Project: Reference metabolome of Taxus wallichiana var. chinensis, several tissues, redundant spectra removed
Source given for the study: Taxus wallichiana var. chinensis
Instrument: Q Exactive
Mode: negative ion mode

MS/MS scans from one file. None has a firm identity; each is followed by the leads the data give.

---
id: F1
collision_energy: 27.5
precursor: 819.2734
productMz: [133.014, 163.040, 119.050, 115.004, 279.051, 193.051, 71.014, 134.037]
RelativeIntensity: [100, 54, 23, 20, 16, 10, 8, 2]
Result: By mass alone: 115.004 C4H3O4-, 71.014 C3H3O2-. No confident formula. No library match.

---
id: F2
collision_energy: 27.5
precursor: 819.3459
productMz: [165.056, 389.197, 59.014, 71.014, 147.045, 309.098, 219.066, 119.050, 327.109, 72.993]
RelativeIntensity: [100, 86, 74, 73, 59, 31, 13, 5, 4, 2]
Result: By mass alone: 119.050 C8H7O-, 71.014 C3H3O2-, 59.014 C2H3O2-. No confident formula. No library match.

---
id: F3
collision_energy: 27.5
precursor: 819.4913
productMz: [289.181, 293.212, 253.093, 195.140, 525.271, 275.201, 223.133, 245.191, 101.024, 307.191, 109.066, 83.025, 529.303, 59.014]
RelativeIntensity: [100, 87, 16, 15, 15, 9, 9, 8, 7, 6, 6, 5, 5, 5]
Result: Ion formula probably C45H71O13-. (p = 0.58).
Peaks: 59.014 C2H3O2-; 101.024 C4H5O3-; 109.066 C7H9O-; 195.140 C12H19O2-; 223.133 C13H19O3-; 245.191 C17H25O-; 253.093 C9H17O8-; 275.201 C18H27O2-; 289.181 C18H25O3-; 293.212 C18H29O3-; 525.271 C27H41O10-; 529.303 C27H45O10-

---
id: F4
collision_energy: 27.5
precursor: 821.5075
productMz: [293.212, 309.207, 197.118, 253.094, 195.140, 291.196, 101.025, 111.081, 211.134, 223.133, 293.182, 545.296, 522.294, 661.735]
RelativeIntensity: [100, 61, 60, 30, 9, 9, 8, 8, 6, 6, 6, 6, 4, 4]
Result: By mass alone: 111.081 C7H11O-, 101.025 C4H5O3-. No confident formula. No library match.

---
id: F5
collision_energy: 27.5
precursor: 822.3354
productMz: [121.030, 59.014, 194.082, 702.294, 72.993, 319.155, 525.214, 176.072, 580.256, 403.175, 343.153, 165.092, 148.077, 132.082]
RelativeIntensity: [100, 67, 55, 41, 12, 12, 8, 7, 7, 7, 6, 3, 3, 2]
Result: Ion formula probably C43H52NO15-. (p = 0.63).
Candidates, with the chance of each: Docetaxel Hydroxy tert-Butylcarbamate, CC(=O)OC12COC1CC(O)C1(C)C(=O)C(O)C3=C(C)C(OC(=O)C(O)C(NC(=O)OC(C)(C)CO)c4ccccc4)CC(O)(C(OC(=O)c4ccccc4)C21)C3(C)C as [M-H]- (0.20); CCCC(=O)NC(c1ccccc1)C(O)C(=O)OC1CC2(O)C(OC(=O)c3ccccc3)C3C4(OC(C)=O)COC4CC(O)C3(C)C(=O)C(O)C(=C1C)C2(C)C as [M+HCOO]- (0.06); CC(=O)OC12COC1CC(O)C1(CO)C(=O)C(O)C3=C(C)C(OC(=O)C(O)C(NC(=O)OC(C)(C)C)c4ccccc4)CC(O)(C(OC(=O)c4ccccc4)C21)C3(C)C as [M-H]- (0.03); none of these (0.71)
Peaks: 59.014 C2H3O2-; 72.993 C2HO3-; 121.030 C7H5O2-; 176.072 C10H10NO2-; 194.082 C10H12NO3-; 319.155 C18H23O5-; 525.214 C29H33O9-; 580.256 C32H38NO9-; 702.294 C39H44NO11-

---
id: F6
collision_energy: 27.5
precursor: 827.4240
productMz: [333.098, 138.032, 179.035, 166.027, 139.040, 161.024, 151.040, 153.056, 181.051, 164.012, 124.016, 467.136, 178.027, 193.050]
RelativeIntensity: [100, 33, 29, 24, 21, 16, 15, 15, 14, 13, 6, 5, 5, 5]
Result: By mass alone: 153.056 C8H9O3-, 139.040 C7H7O3-. No confident formula. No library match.

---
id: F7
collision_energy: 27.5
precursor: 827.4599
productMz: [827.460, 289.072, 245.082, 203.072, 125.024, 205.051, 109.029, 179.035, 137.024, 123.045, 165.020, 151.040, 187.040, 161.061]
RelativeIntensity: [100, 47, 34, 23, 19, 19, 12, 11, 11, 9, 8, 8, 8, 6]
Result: By mass alone: 125.024 C6H5O3-, 123.045 C7H7O2-, 109.029 C6H5O2-. No confident formula. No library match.

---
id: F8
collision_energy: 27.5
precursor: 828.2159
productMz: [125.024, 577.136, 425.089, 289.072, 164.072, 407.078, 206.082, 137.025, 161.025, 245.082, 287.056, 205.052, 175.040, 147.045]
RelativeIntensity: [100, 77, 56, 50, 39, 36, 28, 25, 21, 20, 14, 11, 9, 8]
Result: By mass alone: 125.024 C6H5O3-. No confident formula. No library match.

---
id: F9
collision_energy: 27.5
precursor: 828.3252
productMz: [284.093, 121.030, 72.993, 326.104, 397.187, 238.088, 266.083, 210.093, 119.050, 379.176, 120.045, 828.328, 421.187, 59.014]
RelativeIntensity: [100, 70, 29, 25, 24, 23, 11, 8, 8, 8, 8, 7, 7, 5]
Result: By mass alone: 120.045 C7H6NO-, 72.993 C2HO3-. No confident formula. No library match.

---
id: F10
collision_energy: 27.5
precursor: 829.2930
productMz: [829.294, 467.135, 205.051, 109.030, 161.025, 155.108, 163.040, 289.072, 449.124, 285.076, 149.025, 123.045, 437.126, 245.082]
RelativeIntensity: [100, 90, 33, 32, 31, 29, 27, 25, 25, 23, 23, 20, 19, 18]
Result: Likely formula C41H50O18 ([M-H]-, ion C41H49O18-). (p = 0.83).
Peaks: 109.030 C6H5O2-; 123.045 C7H7O2-; 149.025 C8H5O3-; 155.108 C9H15O2-; 161.025 C9H5O3-; 163.040 C9H7O3-; 205.051 C11H9O4-; 245.082 C14H13O4-; 285.076 C16H13O5-; 289.072 C15H13O6-; 449.124 C25H21O8-; 467.135 C25H23O9-; 829.294 precursor

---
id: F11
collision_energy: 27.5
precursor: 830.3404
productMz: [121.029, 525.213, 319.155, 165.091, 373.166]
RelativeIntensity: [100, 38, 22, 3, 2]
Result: Likely formula C45H53NO14 ([M-H]-, ion C45H52NO14-). Likely class: Prenol lipids. (p = 0.86).
Candidates for C45H53NO14 [M-H]-, with the chance of each: Cephalomannine, CC=C(C)C(=O)NC(c1ccccc1)C(O)C(=O)OC1CC2(O)C(OC(=O)c3ccccc3)C3C4(OC(C)=O)COC4CC(O)C3(C)C(=O)C(OC(C)=O)C(=C1C)C2(C)C (0.29); CCC=CC(=O)NC(c1ccccc1)C(O)C(=O)OC1CC2(O)C(OC(=O)c3ccccc3)C3C4(OC(C)=O)COC4CC(O)C3(C)C(=O)C(OC(C)=O)C(=C1C)C2(C)C (0.04); CC(=O)OC1C(=O)C2(C)C(O)CC3OCC3(OC(C)=O)C2C(OC(=O)c2ccccc2)C2(O)CC(OC(=O)C(O)C(NC(=O)C=C(C)C)c3ccccc3)C(C)=C1C2(C)C (0.04); none of these (0.63)
Peaks: 121.029 C7H5O2-; 319.155 C18H23O5-; 525.213 C29H33O9-

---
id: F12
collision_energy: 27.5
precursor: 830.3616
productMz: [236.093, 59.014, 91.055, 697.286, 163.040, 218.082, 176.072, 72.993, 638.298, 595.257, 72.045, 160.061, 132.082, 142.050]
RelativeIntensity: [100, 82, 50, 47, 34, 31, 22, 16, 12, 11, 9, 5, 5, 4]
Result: By mass alone: 91.055 C7H7-, 72.993 C2HO3-, 72.045 C3H6NO-, 59.014 C2H3O2-. No confident formula. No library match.

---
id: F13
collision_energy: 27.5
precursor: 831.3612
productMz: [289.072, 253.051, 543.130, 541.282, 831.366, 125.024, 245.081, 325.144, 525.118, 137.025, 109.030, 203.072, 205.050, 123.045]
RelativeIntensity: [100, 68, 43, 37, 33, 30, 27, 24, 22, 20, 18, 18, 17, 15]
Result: By mass alone: 125.024 C6H5O3-, 123.045 C7H7O2-, 109.030 C6H5O2-. No confident formula. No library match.

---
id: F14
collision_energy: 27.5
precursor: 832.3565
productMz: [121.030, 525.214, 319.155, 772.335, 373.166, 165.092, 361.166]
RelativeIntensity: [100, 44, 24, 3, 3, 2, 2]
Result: [M-H]- of C45H55NO14; a weak lead is CC(=O)OC1C(=O)C2(C)C(O)CC3OCC3(OC(C)=O)C2C(OC(=O)c2ccccc2)C2(O)CC(OC(=O)C(O)C(NC(=O)CC(C)C)c3ccccc3)C(C)=C1C2(C)C or something close to it. Likely class: Prenol lipids. (p = 0.51).
Candidates for C45H55NO14 [M-H]-, with the chance of each: CCC(C)C(=O)NC(c1ccccc1)C(O)C(=O)OC1CC2(O)C(OC(=O)c3ccccc3)C3C4(OC(C)=O)COC4CC(O)C3(C)C(=O)C(OC(C)=O)C(=C1C)C2(C)C (0.30); CCCCC(=O)NC(c1ccccc1)C(O)C(=O)OC1CC2(O)C(OC(=O)c3ccccc3)C3C4(OC(C)=O)COC4CC(O)C3(C)C(=O)C(OC(C)=O)C(=C1C)C2(C)C (0.16); CC(=O)OC1C(=O)C2(C)C(O)CC3OCC3(OC(C)=O)C2C(OC(=O)c2ccccc2)C2(O)CC(OC(=O)C(O)C(NC(=O)C(C)(C)C)c3ccccc3)C(C)=C1C2(C)C (0.05); CC(=O)OC1C(=O)C2(C)C(O)CC3OCC3(OC(C)=O)C2C(OC(=O)c2ccccc2)C2(O)CC(OC(=O)C(O)C(NC(=O)CC(C)C)c3ccccc3)C(C)=C1C2(C)C (0.04); none of these (0.45)
Peaks: 121.030 C7H5O2-; 319.155 C18H23O5-; 525.214 C29H33O9-

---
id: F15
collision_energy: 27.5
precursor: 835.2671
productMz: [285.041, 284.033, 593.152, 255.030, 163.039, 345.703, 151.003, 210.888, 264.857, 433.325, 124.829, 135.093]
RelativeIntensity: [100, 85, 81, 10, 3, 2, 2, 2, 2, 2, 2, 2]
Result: Likely formula C37H44O18 ([M+CH3COO]-, ion C39H47O20-). (p = 0.79).
Peaks: 284.033 C15H8O6-•; 285.041 C15H9O6-; 593.152 C27H29O15-

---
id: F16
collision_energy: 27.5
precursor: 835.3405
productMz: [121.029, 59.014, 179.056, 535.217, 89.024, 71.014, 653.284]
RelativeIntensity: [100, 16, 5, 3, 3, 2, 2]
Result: Ion formula probably C41H55O18-. (p = 0.64).
Peaks: 59.014 C2H3O2-; 121.029 C7H5O2-; 179.056 C6H11O6-

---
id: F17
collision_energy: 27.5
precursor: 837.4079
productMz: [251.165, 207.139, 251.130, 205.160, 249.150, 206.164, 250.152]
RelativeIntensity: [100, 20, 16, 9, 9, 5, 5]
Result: [M+CH3COO]- of C45H54N4O8; a weak lead is Vinorelbine, CCC1=CC2CN(C1)Cc1c([nH]c3ccccc13)C(C(=O)OC)(c1cc3c(cc1OC)N(C)C1C(O)(C(=O)OC)C(OC(C)=O)C4(CC)C=CCN5CCC31C54)C2 or something close to it. (p = 0.65).
Candidates for C45H54N4O8 [M+CH3COO]-, with the chance of each: Vinorelbine, CCC1=CC2CN(C1)Cc1c([nH]c3ccccc13)C(C(=O)OC)(c1cc3c(cc1OC)N(C)C1C(O)(C(=O)OC)C(OC(C)=O)C4(CC)C=CCN5CCC31C54)C2 (0.43); none of these (0.57)
Peaks: 205.160 C14H21O-; 207.139 C13H19O2-; 249.150 C15H21O3-; 251.165 C15H23O3-

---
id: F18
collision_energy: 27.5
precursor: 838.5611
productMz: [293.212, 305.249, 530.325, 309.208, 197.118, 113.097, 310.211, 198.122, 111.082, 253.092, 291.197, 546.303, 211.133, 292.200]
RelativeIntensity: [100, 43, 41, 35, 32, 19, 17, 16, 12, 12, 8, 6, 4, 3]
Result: Likely formula C45H80NO8P ([M+HCOO]-, ion C46H81NO10P-). (p = 0.76).
Peaks: 111.082 C7H11O-; 113.097 C7H13O-; 197.118 C11H17O3-; 291.197 C18H27O3-; 293.212 C18H29O3-; 305.249 C20H33O2-; 309.208 C18H29O4-; 530.325 C27H49NO7P-

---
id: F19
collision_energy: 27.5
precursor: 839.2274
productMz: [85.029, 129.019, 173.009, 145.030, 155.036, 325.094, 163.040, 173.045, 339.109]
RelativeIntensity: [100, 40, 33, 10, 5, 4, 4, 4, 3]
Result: By mass alone: 173.009 C6H5O6-, 155.036 C7H7O4-, 129.019 C5H5O4-, 85.029 C4H5O2-. No confident formula. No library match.

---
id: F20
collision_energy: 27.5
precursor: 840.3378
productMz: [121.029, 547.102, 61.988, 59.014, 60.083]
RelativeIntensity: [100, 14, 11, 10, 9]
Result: By mass alone: 121.029 C7H5O2-, 59.014 C2H3O2-. No confident formula. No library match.

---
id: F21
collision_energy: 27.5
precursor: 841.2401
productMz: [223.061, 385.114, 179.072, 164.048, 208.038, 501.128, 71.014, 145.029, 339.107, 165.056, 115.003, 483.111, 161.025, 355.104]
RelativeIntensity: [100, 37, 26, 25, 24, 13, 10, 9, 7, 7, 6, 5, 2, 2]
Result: Ion formula probably C37H45O22-. (p = 0.84).
Peaks: 71.014 C3H3O2-; 115.003 C4H3O4-; 145.029 C9H5O2-; 164.048 C9H8O3-•; 165.056 C9H9O3-; 179.072 C10H11O3-; 208.038 C10H8O5-•; 223.061 C11H11O5-; 385.114 C17H21O10-

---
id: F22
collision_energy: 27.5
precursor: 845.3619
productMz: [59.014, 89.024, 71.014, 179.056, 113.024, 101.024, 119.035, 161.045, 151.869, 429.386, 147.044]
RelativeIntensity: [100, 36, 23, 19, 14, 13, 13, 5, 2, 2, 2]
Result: By mass alone: 119.035 C4H7O4-, 113.024 C5H5O3-, 101.024 C4H5O3-, 89.024 C3H5O3-, 71.014 C3H3O2-, 59.014 C2H3O2-. Commonly read as 89.024 (lactate), though other structures fit. No confident formula. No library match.

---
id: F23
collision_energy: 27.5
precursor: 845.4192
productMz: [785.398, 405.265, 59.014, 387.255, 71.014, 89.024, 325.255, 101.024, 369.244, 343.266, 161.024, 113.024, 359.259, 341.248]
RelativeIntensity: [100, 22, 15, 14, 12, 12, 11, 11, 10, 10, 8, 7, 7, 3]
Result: Precursor loses C2H4O2 to 785.398. By mass alone: 113.024 C5H5O3-, 101.024 C4H5O3-, 89.024 C3H5O3-, 71.014 C3H3O2-, 59.014 C2H3O2-. No confident formula. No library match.

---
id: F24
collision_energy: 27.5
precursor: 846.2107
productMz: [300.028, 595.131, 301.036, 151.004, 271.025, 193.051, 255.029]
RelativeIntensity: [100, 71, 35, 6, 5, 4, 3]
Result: Likely formula C38H41NO21 ([M-H]-, ion C38H40NO21-). Likely class: Flavonoids. (p = 0.74).
Peaks: 300.028 C15H8O7-•; 301.036 C15H9O7-; 595.131 C26H27O16-

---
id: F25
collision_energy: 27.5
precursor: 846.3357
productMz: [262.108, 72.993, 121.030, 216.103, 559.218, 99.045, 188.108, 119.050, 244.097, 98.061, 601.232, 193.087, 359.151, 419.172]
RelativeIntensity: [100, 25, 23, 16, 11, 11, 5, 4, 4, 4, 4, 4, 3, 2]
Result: Ion formula probably C45H52NO15-. (p = 0.53).
Peaks: 72.993 C2HO3-; 98.061 C5H8NO-; 99.045 C5H7O2-; 119.050 C8H7O-; 121.030 C7H5O2-; 188.108 C12H14NO-; 216.103 C13H14NO2-; 244.097 C14H14NO3-; 262.108 C14H16NO4-; 559.218 C29H35O11-

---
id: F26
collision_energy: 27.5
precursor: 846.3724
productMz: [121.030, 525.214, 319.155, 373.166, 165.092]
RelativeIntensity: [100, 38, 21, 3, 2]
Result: [M-H]- of C46H57NO14; best candidate, uncertain: Taxol C, CCCCCC(=O)NC(c1ccccc1)C(O)C(=O)OC1CC2(O)C(OC(=O)c3ccccc3)C3C4(OC(C)=O)COC4CC(O)C3(C)C(=O)C(OC(C)=O)C(=C1C)C2(C)C. Likely class: Prenol lipids. (p = 0.57).
Candidates for C46H57NO14 [M-H]-, with the chance of each: Taxol C, CCCCCC(=O)NC(c1ccccc1)C(O)C(=O)OC1CC2(O)C(OC(=O)c3ccccc3)C3C4(OC(C)=O)COC4CC(O)C3(C)C(=O)C(OC(C)=O)C(=C1C)C2(C)C (0.57); CC(=O)OC1C(=O)C2(C)C(O)CC3OCC3(OC(C)=O)C2C(OC(=O)c2ccccc2)C2(O)CC(OC(=O)C(O)C(NC(=O)CC(C)(C)C)c3ccccc3)C(C)=C1C2(C)C (0.12); none of these (0.31)
Peaks: 121.030 C7H5O2-; 319.155 C18H23O5-; 525.214 C29H33O9-

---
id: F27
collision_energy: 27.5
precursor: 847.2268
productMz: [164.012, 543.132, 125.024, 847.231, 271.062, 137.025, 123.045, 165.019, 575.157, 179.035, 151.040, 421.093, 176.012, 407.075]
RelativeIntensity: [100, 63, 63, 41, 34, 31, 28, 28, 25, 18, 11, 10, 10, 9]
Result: By mass alone: 165.019 C8H5O4-, 125.024 C6H5O3-, 123.045 C7H7O2-. No confident formula. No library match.

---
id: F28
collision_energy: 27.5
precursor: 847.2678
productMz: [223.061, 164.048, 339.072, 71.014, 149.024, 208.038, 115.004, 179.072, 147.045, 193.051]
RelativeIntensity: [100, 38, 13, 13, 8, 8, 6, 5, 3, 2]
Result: By mass alone: 149.024 C8H5O3-, 115.004 C4H3O4-, 71.014 C3H3O2-. No confident formula. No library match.

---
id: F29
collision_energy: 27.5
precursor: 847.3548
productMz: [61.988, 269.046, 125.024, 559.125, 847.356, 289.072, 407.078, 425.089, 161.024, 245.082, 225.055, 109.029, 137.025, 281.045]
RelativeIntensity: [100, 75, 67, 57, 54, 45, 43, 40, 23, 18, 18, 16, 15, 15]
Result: By mass alone: 125.024 C6H5O3-, 109.029 C6H5O2-. No confident formula. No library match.
